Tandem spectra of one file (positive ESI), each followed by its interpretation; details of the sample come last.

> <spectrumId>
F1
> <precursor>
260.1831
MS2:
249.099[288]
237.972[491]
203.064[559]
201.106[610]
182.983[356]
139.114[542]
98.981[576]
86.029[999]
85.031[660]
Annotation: The ion is C13H26NO4+. A better scan would help confirm this. It comes off at 2.6 min.

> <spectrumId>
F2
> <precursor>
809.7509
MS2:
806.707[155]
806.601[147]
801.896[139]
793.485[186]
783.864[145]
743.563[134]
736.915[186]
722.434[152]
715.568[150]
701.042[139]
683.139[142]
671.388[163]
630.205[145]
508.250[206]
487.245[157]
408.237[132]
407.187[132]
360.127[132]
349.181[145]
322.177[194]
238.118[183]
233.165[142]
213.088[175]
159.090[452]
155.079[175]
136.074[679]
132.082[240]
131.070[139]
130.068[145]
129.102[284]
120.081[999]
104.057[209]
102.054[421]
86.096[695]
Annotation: Fragments with one fitting formula: 102.054 C4H8NO2+, 86.096 C5H12N+. Commonly read as 86.096 (leucine or isoleucine immonium), though other structures fit. It comes off at 3.1 min.

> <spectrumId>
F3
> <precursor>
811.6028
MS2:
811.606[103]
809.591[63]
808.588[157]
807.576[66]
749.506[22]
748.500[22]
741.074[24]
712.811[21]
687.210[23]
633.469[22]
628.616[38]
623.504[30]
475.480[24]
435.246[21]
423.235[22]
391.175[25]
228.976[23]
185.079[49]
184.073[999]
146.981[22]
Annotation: Probably PC 38:4, C46H84NO8P, as [M+H]+. The selected precursor is its M+1 isotope peak. It comes off at 4.8 min.

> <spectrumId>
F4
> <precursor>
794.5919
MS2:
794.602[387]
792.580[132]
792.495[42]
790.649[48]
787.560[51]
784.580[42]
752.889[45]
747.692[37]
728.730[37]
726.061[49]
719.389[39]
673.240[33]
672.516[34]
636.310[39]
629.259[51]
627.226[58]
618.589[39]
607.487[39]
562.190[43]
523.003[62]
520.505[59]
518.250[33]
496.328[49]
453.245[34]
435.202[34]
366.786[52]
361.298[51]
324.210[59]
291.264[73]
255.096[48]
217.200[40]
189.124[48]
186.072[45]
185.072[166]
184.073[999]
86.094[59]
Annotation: Probably PC 34:0;O2, C42H84NO10P, as [M+H]+. It comes off at 4.9 min.

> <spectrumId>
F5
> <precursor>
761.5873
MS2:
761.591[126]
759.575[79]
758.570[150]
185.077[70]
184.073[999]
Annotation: Ion formula probably C42H83NO8P+. The selected precursor is its M+1 isotope peak. It comes off at 6.5 min.

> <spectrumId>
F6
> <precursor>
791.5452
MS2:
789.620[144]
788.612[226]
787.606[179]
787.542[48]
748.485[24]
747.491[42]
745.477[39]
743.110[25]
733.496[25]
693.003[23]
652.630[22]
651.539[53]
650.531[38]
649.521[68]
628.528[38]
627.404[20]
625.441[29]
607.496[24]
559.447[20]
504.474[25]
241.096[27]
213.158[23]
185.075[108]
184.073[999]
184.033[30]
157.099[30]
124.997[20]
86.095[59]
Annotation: Ion formula probably C45H77NO8P+. It comes off at 6.6 min.

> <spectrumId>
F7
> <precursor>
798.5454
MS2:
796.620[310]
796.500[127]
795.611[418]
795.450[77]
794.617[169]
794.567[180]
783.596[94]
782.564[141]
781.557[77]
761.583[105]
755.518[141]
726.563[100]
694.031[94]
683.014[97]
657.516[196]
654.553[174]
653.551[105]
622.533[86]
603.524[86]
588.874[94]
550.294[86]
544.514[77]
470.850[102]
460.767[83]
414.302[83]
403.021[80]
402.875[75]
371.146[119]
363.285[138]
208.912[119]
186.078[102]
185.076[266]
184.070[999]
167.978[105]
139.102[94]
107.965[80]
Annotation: Ion formula probably C45H78NNaO7P+. This ion alone may not settle the call. It comes off at 6.7 min.

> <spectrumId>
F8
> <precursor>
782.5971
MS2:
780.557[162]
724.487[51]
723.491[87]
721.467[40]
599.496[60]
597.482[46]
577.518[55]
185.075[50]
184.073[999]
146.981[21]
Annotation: Ion formula probably C45H85NO7P+. A better scan would help confirm this. It comes off at 7.0 min.
Peak formulas, by exact mass: 597.482: C32H70O7P+ (loss of C13H15N) | 577.518: C37H69O4+

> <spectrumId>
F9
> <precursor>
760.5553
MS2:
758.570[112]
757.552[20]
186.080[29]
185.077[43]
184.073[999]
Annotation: Ion formula probably C40H79N3O8P+. It comes off at 7.2 min.
Structure candidates for C40H79N3O8P [M+H]+, most likely first: CCCCCCCCCCCCCCCC(=O)OCC(COP(=O)(O)OCC[N+](C)(C)C)OC(=O)CCCCCCCCCCC1(CCCC)N=N1: 0.13 | CCCCCCCCCCCCCC(=O)OCC(COP(=O)(O)OCC[N+](C)(C)C)OC(=O)CCCCC1(CCCCCCCCCCCC)N=N1: 0.06 | CCCCCCCCCCCCCCCC(=O)OCC(COP(=O)(O)OCC[N+](C)(C)C)OC(=O)CCCCC1(CCCCCCCCCC)N=N1: 0.05 | CCCCCCCCCCCCCC(=O)OCC(COP(=O)(O)OCC[N+](C)(C)C)OC(=O)CCCCCCCCCCCCC1(CCCC)N=N1: 0.05 | not listed: 0.71

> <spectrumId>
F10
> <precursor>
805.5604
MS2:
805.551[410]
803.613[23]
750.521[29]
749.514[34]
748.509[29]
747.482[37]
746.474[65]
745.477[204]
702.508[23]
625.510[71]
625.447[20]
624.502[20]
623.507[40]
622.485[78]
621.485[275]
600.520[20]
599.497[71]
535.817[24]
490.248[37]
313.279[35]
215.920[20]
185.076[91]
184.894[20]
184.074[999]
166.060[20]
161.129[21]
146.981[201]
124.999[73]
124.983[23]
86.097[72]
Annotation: Ion formula probably C46H79NO8P+. The selected precursor is its M+1 isotope peak. It comes off at 7.3 min.

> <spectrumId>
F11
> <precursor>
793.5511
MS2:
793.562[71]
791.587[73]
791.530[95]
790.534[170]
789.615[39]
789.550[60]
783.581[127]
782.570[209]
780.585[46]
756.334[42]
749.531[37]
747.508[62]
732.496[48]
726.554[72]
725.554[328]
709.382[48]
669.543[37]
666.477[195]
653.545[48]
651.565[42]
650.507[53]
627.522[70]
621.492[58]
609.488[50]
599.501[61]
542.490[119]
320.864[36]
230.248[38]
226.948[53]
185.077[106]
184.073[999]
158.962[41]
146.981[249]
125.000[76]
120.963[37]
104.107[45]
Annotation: Probably PC 36:7, C44H74NO8P, as [M+NH4]+. It comes off at 7.5 min.
Peak formulas, by exact mass: 747.508: C42H72N2O7P+ (loss of C2H6O) | 732.496: C42H71NO7P+ (loss of C2H7NO) | 104.107: C5H14NO+

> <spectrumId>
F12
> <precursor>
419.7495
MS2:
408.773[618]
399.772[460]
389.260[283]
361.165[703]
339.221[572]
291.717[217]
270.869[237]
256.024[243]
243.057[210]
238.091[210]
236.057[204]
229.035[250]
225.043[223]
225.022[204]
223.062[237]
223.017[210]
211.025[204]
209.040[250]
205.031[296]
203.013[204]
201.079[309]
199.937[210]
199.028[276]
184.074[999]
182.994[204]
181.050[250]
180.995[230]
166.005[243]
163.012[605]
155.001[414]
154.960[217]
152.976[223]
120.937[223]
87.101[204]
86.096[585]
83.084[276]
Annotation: Fragments with one fitting formula: 86.096 C5H12N+, 83.084 C6H11+. It comes off at 7.5 min.

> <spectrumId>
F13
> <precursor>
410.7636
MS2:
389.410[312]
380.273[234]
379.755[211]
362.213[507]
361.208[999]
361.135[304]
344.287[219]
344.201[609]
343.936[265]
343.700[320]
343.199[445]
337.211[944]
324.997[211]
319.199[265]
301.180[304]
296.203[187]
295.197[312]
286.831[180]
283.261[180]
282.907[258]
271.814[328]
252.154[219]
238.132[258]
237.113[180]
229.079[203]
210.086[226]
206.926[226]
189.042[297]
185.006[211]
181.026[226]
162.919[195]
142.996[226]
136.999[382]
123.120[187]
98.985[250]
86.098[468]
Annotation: Fragments with one fitting formula: 142.996 C5H3O5+, 86.098 C5H12N+. Commonly read as 86.098 (leucine or isoleucine immonium), though other structures fit. It comes off at 7.5 min.

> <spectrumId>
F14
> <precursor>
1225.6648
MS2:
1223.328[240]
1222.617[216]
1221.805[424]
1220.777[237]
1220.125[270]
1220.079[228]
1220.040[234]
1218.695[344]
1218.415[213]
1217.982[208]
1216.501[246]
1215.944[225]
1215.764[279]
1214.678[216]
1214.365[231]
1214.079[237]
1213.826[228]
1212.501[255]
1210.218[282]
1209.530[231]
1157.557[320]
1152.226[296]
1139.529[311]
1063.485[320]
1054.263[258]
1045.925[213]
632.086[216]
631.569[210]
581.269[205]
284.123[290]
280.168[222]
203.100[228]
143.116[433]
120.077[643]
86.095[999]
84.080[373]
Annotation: Fragments with one fitting formula: 86.095 C5H12N+, 84.080 C5H10N+. Commonly read as 86.095 (leucine or isoleucine immonium), 84.080 (lysine or pipecolate immonium), though other structures fit. It comes off at 7.6 min.

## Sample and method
Organism: Homo sapiens
Instrument: maXis
Preparation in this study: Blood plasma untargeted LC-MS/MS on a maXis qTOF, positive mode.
Clinical group: after antibiotics
Time: 060 min after dosing
Material: blood plasma
Method: LC-MS/MS positive mode maXis
Treatment: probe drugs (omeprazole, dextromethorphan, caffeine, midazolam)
Dataset: INN - Drug Metabolism Blood
Accession: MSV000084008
